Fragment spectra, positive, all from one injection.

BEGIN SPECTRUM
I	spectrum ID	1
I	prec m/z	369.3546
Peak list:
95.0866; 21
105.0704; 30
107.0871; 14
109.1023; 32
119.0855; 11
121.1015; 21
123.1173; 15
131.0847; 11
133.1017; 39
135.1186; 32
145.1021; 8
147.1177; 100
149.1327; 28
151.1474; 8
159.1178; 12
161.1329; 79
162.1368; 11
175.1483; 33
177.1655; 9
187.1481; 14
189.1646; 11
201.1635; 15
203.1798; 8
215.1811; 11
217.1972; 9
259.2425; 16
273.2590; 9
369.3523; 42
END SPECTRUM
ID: Tentatively 5beta-cholestane-3alpha,7alpha-diol, CC(C)CCCC(C)C1CCC2C3C(O)CC4CC(O)CCC4(C)C3CCC12C or a related isomer (C27H48O2, [M+H-2H2O]+). Likely class: Steroids and steroid derivatives. (p = 0.51). Elutes at 803 s.
Annotated peaks: 95.0866 C7H11+; 105.0704 C8H9+; 119.0855 C9H11+; 121.1015 C9H13+; 123.1173 C9H15+; 131.0847 C10H11+; 133.1017 C10H13+; 145.1021 C11H13+; 147.1177 C11H15+; 149.1327 C11H17+; 151.1474 C11H19+; 161.1329 C12H17+; 175.1483 C13H19+; 187.1481 C14H19+; 189.1646 C14H21+; 201.1635 C15H21+; 203.1798 C15H23+; 259.2425 C19H31+; 273.2590 C20H33+ (C7H12 lost); 369.3523 C27H45+ precursor
Structure candidates for C27H48O2 [M+H-2H2O]+, most likely first: 5-beta-cholestan-3-beta,6-beta-diol, CC(C)CCCC(C)C1CCC2C3CC(O)C4CC(O)CCC4(C)C3CCC12C: 13%; CC(C)CCCC(C)C1CCC2C3CCC4CC(O)CC(O)C4(C)C3CCC12C: 6%; 5beta-cholestane-3alpha,7alpha-diol, CC(C)CCCC(C)C1CCC2C3C(O)CC4CC(O)CCC4(C)C3CCC12C: 5%; 5alpha-Hydroxycholesterol, CC(C)CCCC(C)C1CCC2C3CCC4(O)CC(O)CCC4(C)C3CCC12C: 5%; not listed: 71%

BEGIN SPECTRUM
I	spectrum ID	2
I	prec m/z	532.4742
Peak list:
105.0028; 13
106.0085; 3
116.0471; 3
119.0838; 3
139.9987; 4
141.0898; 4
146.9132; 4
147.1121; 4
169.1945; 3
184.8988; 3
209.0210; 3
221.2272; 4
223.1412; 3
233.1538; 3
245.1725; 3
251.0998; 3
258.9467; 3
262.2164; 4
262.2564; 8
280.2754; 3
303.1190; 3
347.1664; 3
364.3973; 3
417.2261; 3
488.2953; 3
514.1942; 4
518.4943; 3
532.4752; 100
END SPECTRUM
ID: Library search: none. No formula scored well. By mass alone: 169.1945 C12H25+. Elutes at 805 s.

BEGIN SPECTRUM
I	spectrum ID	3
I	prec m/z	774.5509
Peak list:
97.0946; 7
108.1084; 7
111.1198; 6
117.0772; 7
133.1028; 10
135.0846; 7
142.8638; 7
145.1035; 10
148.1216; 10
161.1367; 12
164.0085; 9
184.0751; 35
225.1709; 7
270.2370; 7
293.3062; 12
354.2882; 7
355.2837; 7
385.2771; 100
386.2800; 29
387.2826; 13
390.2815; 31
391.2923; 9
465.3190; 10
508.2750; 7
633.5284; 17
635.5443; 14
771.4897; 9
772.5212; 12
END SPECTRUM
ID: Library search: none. No formula scored well. Precursor loses C2H8NO4P to 633.5284. Elutes at 806 s.

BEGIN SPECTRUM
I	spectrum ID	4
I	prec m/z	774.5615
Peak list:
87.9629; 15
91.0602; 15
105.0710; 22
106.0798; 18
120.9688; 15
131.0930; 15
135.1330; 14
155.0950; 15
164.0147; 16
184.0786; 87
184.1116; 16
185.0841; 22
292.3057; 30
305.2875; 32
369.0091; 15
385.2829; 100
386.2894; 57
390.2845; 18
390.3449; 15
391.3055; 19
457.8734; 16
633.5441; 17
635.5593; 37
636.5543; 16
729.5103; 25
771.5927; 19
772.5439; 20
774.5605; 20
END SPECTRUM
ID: Tentative composition C42H81NO9P+. (p = 0.56). Elutes at 809 s.
Annotated peaks: 120.9688 C2H2O4P+; 184.1116 C13H14N+; 385.2829 C22H42O3P+; 386.2894 C21H40NO5+; 390.2845 C20H40NO6+; 391.3055 C21H43O6+; 633.5441 C40H73O5+; 635.5593 C40H75O5+; 636.5543 C39H74NO5+; 729.5103 C40H74O9P+ (C2H7N lost); 774.5605 C42H81NO9P+ precursor

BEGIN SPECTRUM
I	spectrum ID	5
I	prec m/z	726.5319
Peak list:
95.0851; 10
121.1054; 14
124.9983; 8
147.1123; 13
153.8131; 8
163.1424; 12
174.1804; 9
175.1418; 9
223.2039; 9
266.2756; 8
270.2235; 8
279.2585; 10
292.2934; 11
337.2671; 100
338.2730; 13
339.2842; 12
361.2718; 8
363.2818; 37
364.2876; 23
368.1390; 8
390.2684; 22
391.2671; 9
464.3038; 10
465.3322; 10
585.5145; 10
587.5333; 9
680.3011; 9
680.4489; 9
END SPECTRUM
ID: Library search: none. No formula scored well. Precursor loses C2H8NO4P to 585.5145. By mass alone: 163.1424 C7H19N2O2+, 95.0851 C7H11+. Elutes at 823 s.

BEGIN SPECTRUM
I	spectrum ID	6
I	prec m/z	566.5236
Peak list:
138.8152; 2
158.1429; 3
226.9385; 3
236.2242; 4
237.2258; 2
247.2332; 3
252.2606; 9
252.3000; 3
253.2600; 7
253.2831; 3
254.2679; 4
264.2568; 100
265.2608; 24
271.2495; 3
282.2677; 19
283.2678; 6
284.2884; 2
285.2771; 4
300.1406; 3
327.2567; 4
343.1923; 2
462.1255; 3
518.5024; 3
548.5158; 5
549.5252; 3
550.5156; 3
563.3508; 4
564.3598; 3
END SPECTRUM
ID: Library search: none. Formula candidates: C34H68N3O3+ (55% of fragment height). Elutes at 852 s.

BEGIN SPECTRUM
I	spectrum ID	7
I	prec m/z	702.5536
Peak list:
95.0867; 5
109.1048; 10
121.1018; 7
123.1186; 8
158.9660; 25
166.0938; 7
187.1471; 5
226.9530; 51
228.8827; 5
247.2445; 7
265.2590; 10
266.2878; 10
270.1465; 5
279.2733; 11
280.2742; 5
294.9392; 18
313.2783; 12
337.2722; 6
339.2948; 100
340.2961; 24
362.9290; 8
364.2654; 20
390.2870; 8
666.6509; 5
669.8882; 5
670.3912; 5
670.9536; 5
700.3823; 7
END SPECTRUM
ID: Tentative composition C39H76NO9+. This spectrum alone may not be enough to confirm it. Elutes at 973 s.

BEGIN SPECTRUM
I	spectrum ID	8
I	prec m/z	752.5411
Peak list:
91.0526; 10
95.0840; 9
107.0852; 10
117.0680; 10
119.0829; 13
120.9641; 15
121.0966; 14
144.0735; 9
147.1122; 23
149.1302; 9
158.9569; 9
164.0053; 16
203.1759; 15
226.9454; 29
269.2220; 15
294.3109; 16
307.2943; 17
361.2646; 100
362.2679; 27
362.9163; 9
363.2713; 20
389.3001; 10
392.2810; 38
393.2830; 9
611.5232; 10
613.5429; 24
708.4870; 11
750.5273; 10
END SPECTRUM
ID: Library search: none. No formula scored well. Precursor loses C2H8NO4P to 611.5232. By mass alone: 107.0852 C8H11+. Elutes at 974 s.

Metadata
Species: Homo sapiens
Acquired on: maXis
Study design: Human gastrointestinal mucosal biopsies and stool were profiled by untargeted LC-MS metabolomics. Aqueous and organic extraction fractions were measured separately.
Material: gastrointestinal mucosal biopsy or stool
Method: aqueous extract, maXis
Dataset: Human dataset
